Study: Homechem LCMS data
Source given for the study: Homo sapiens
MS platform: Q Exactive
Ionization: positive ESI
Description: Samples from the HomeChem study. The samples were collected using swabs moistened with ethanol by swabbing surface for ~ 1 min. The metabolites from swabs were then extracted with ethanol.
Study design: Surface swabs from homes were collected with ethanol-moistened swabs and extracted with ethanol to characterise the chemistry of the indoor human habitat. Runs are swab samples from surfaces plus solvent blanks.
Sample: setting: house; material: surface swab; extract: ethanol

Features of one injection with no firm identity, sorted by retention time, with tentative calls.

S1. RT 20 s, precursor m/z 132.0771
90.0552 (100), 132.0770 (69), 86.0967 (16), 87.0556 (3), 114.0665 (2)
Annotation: Likely Creatine, CN(CC(=O)O)C(=N)N (C4H9N3O2, [M+H]+). Likely class: Carboxylic acids and derivatives.
Assigned peaks: 132.0770 C4H10N3O2+ (precursor); 90.0552 C3H8NO2+ loss of CH2N2
Ranked candidates for C4H9N3O2 [M+H]+: Creatine, CN(CC(=O)O)C(=N)N, p=89%; none of these, p=11%

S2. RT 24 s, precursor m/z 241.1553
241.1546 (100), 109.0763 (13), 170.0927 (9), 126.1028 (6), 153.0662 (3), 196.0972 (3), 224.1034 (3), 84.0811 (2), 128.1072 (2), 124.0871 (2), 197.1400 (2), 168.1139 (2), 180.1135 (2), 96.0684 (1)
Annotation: Likely formula C12H20N2O3 ([M+H]+, ion C12H21N2O3+). A better scan would help confirm this.
Assigned peaks: 241.1546 C12H21N2O3+ (precursor); 196.0972 C10H14NO3+ loss of C2H7N; 153.0662 C7H9N2O2+ loss of C5H12O; 128.1072 C7H14NO+ loss of C5H7NO2; 109.0763 C6H9N2+ loss of C6H12O3; 84.0811 C5H10N+ loss of C7H11NO3

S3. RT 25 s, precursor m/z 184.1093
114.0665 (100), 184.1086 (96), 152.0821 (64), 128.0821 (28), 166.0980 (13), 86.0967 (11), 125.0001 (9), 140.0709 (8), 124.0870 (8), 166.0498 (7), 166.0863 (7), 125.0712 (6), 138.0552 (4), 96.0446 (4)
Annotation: Likely formula C8H13N3O2 ([M+H]+, ion C8H14N3O2+).
Assigned peaks: 184.1086 C8H14N3O2+ (precursor); 166.0980 C8H12N3O+ loss of H2O; 152.0821 C7H10N3O+ loss of CH4O; 140.0709 C7H10NO2+ loss of CH4N2; 138.0552 C7H8NO2+ loss of CH6N2; 128.0821 C5H10N3O+ loss of C3H4O; 125.0712 C6H9N2O+ loss of C2H5NO; 124.0870 C6H10N3+ loss of C2H4O2; 114.0665 C4H8N3O+ loss of C4H6O; 86.0967 C5H12N+ loss of C3H2N2O2

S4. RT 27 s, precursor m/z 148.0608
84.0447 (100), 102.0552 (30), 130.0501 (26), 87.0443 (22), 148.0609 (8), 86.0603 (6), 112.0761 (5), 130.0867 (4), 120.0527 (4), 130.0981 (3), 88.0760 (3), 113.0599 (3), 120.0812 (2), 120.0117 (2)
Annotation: Likely glutamic acid, NC(CCC(=O)O)C(=O)O (C5H9NO4, [M+H]+).
Assigned peaks: 148.0609 C5H10NO4+ (precursor); 130.0501 C5H8NO3+ loss of H2O; 102.0552 C4H8NO2+ loss of CH2O2; 87.0443 C4H7O2+ loss of CH3NO2; 86.0603 C4H8NO+ loss of CH2O3; 84.0447 C4H6NO+ loss of CH2O2 + H2O
Ranked candidates for C5H9NO4 [M+H]+: glutamic acid, NC(CCC(=O)O)C(=O)O, p=90%; none of these, p=10%

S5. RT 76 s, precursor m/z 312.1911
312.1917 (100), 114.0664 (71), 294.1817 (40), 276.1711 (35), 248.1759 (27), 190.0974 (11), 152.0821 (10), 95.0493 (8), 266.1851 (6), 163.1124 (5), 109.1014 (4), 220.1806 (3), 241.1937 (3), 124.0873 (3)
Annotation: Precursor loses CH2O2 + H2O to 248.1759. By mass alone: 163.1124 C11H15O+, 152.0821 C7H10N3O+, 114.0664 C4H8N3O+, 109.1014 C8H13+, 95.0493 C6H7O+.

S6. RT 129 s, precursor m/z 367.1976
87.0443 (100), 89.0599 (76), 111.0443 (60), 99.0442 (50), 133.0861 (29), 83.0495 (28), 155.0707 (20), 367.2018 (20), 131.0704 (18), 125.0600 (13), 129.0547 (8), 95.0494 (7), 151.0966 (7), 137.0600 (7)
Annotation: Likely formula C16H30O9 ([M+H]+, ion C16H31O9+).
Assigned peaks: 155.0707 C8H11O3+; 151.0966 C6H15O4+; 137.0600 C8H9O2+; 133.0861 C6H13O3+; 131.0704 C6H11O3+; 129.0547 C6H9O3+; 125.0600 C7H9O2+; 111.0443 C6H7O2+; 99.0442 C5H7O2+; 95.0494 C6H7O+; 89.0599 C4H9O2+; 87.0443 C4H7O2+; 83.0495 C5H7O+
Ranked candidates for C16H30O9 [M+H]+: OCCOCCOCCOC=COC=COCCOCCOCCO, p=40%; OCCOCCOCCOC1COC2C(OCCOCCO)COC12 (in silico), p=6%; none of these, p=54%

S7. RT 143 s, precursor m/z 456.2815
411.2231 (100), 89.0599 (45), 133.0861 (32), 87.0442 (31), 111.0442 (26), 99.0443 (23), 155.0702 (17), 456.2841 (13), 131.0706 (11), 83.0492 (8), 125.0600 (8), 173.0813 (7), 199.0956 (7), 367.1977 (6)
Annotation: Precursor loses C2H7N to 411.2231. Tentative formulas, best first: C20H42NO10+, score 0.80. Under C20H42NO10+: fragment formulas: 411.2231 C18H35O10+, 367.1977 C16H31O9+, 173.0813 C8H13O4+, 155.0702 C8H11O3+, 133.0861 C6H13O3+, 131.0706 C6H11O3+, 125.0600 C7H9O2+, 111.0442 C6H7O2+, 99.0443 C5H7O2+, 89.0599 C4H9O2+, 87.0442 C4H7O2+, 83.0492 C5H7O+.

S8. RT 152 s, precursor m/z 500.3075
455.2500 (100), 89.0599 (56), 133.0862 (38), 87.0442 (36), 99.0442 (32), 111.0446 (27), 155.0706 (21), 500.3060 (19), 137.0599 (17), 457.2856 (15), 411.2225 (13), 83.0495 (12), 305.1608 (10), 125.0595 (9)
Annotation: Tentative composition C22H46NO11+.
Assigned peaks: 500.3060 C22H46NO11+ (precursor); 455.2500 C20H39O11+ loss of C2H7N; 411.2225 C18H35O10+ loss of C4H11NO; 155.0706 C8H11O3+; 137.0599 C8H9O2+; 133.0862 C6H13O3+; 125.0595 C7H9O2+; 111.0446 C6H7O2+; 99.0442 C5H7O2+; 89.0599 C4H9O2+; 87.0442 C4H7O2+; 83.0495 C5H7O+
Ranked candidates for C22H42O11 [M+NH4]+: CCOCCOCCOCCOC1COC2C(OCCOCCOCCOCCO)COC12 (in silico), p=12%; none of these, p=88%

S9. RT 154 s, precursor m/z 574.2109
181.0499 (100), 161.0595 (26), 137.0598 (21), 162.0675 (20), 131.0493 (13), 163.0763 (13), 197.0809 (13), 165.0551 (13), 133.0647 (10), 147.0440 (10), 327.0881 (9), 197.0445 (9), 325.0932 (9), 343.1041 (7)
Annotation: No confident match or formula.

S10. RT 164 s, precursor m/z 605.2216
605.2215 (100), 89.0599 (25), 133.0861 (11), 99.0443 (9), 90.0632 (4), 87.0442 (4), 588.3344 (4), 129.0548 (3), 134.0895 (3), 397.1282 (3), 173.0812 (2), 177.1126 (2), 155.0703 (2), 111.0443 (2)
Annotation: [M+Na]+ of C28H38O13; probably Lyoniresinol 9'-glucoside, COc1cc(C2c3c(cc(OC)c(O)c3OC)CC(CO)C2COC2OC(CO)C(O)C(O)C2O)cc(OC)c1O or a near isomer. Likely class: Lignan glycosides. This ion alone may not settle the call.
Assigned peaks: 605.2215 C28H38NaO13+ (precursor); 177.1126 C8H17O4+; 173.0812 C8H13O4+; 155.0703 C8H11O3+; 133.0861 C6H13O3+; 129.0548 C6H9O3+; 111.0443 C6H7O2+; 99.0443 C5H7O2+; 89.0599 C4H9O2+; 87.0442 C4H7O2+

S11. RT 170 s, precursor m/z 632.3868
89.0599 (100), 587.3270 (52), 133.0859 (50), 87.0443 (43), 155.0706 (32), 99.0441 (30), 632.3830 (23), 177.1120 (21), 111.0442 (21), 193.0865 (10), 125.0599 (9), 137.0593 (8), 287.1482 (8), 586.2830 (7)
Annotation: Tentative composition C28H58NO14+.
Assigned peaks: 632.3830 C28H58NO14+ (precursor); 587.3270 C26H51O14+ loss of C2H7N; 193.0865 C11H13O3+; 177.1120 C8H17O4+; 155.0706 C8H11O3+; 137.0593 C8H9O2+; 133.0859 C6H13O3+; 125.0599 C7H9O2+; 111.0442 C6H7O2+; 99.0441 C5H7O2+; 89.0599 C4H9O2+; 87.0443 C4H7O2+

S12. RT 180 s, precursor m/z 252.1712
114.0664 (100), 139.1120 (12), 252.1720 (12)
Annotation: Tentative composition C13H22N3O2+. This ion alone may not settle the call.
Assigned peaks: 252.1720 C13H22N3O2+ (precursor); 139.1120 C9H15O+ loss of C4H7N3O; 114.0664 C4H8N3O+ loss of C9H14O

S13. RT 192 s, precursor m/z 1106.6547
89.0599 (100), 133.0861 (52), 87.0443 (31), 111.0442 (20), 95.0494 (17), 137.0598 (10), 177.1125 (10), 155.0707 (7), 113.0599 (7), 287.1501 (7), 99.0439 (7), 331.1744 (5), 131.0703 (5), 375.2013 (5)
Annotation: Likely formula C24H48O13 ([2M+NH4]+, ion C48H100NO26+). This ion alone may not settle the call.
Assigned peaks: 375.2013 C18H31O8+; 287.1501 C14H23O6+; 177.1125 C8H17O4+; 155.0707 C8H11O3+; 137.0598 C8H9O2+; 133.0861 C6H13O3+; 131.0703 C6H11O3+; 113.0599 C6H9O2+; 111.0442 C6H7O2+; 99.0439 C5H7O2+; 95.0494 C6H7O+; 89.0599 C4H9O2+; 87.0443 C4H7O2+

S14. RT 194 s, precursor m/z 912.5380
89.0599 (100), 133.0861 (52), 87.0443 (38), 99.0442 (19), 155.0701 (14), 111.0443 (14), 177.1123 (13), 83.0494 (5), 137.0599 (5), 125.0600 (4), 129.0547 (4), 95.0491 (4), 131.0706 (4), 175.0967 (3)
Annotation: By mass alone: 155.0701 C8H11O3+, 133.0861 C6H13O3+, 111.0443 C6H7O2+, 99.0442 C5H7O2+, 89.0599 C4H9O2+, 87.0443 C4H7O2+, 83.0494 C5H7O+.

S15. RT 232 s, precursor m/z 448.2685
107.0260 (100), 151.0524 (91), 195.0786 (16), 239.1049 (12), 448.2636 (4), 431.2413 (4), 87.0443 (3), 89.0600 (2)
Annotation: Tentative formulas, best first: C18H43NO9P+, score 0.11.

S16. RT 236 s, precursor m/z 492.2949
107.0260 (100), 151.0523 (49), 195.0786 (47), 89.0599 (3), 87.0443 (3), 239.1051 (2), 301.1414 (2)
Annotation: Tentative formulas, best first: C20H47NO10P+, score 0.11.

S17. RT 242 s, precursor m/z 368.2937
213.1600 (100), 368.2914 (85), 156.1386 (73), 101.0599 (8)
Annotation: Tentative composition C20H38N3O3+.
Assigned peaks: 368.2914 C20H38N3O3+ (precursor); 213.1600 C11H21N2O2+ loss of C9H17NO; 156.1386 C9H18NO+; 101.0599 C5H9O2+

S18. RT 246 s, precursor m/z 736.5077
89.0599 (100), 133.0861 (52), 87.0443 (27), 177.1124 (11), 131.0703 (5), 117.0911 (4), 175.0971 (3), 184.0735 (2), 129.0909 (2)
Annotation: By mass alone: 133.0861 C6H13O3+, 131.0703 C6H11O3+, 89.0599 C4H9O2+, 87.0443 C4H7O2+.

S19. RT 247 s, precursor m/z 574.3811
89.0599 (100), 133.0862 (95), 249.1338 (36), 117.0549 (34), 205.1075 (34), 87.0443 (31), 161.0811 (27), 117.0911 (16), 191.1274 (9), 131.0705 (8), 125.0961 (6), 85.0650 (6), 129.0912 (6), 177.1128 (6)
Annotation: Likely formula C26H52O12 ([M+NH4]+, ion C26H56NO12+).
Assigned peaks: 249.1338 C11H21O6+; 205.1075 C9H17O5+; 191.1274 C9H19O4+; 177.1128 C8H17O4+; 161.0811 C7H13O4+; 133.0862 C6H13O3+; 131.0705 C6H11O3+; 129.0912 C7H13O2+; 125.0961 C8H13O+; 117.0911 C6H13O2+; 117.0549 C5H9O3+; 89.0599 C4H9O2+; 87.0443 C4H7O2+; 85.0650 C5H9O+

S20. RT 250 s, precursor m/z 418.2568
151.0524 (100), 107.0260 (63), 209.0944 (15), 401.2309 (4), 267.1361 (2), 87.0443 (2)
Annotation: Tentative formulas, best first: C17H41NO8P+, score 0.16.

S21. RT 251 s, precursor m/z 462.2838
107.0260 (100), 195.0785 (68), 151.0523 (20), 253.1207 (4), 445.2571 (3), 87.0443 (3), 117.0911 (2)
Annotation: Tentative formulas, best first: C19H45NO9P+, score 0.16.

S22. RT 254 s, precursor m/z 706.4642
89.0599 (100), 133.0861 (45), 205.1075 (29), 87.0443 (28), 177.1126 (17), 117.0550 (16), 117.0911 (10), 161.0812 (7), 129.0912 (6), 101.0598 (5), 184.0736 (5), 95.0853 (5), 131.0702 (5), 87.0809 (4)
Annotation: By mass alone: 161.0812 C7H13O4+, 133.0861 C6H13O3+, 129.0912 C7H13O2+, 117.0911 C6H13O2+, 117.0550 C5H9O3+, 101.0598 C5H9O2+, 89.0599 C4H9O2+, 87.0443 C4H7O2+. Tentative formulas, best first: C38H64N3O9+, score 0.31.

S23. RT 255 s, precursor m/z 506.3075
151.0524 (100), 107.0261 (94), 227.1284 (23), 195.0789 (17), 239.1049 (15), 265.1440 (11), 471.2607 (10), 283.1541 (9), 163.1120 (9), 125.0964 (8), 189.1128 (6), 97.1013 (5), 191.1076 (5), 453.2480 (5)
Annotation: By mass alone: 163.1120 C11H15O+, 125.0964 C8H13O+, 97.1013 C7H13+. Tentative formulas, best first: C25H49NO5PS+, score 0.14.

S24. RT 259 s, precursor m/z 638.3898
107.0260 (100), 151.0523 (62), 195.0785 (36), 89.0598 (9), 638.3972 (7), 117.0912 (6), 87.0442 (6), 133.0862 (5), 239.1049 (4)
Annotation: By mass alone: 133.0862 C6H13O3+, 117.0912 C6H13O2+, 89.0598 C4H9O2+, 87.0442 C4H7O2+.

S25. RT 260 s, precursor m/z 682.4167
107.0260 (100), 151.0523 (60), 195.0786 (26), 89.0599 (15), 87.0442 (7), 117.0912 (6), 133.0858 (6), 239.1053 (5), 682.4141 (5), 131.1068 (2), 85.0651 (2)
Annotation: By mass alone: 133.0858 C6H13O3+, 117.0912 C6H13O2+, 89.0599 C4H9O2+, 87.0442 C4H7O2+.

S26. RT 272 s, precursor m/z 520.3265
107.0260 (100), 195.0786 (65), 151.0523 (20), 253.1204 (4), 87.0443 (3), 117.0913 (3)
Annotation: Tentative formulas, best first: C22H51NO10P+, score 0.09.

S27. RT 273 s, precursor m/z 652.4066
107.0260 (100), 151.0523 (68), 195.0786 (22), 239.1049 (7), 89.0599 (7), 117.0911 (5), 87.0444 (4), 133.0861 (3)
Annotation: Tentative composition C35H58NO10+. The call may need more than this one scan. Some main peaks are unassigned, so the spectrum may be mixed.

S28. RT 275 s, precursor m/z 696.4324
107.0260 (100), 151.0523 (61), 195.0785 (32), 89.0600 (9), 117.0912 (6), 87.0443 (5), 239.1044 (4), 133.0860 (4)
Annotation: By mass alone: 117.0912 C6H13O2+, 89.0600 C4H9O2+, 87.0443 C4H7O2+.

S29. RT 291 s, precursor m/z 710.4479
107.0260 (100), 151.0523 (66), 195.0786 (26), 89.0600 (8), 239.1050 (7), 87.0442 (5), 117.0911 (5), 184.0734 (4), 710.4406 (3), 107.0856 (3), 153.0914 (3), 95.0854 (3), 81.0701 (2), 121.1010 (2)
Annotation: By mass alone: 89.0600 C4H9O2+, 87.0442 C4H7O2+.
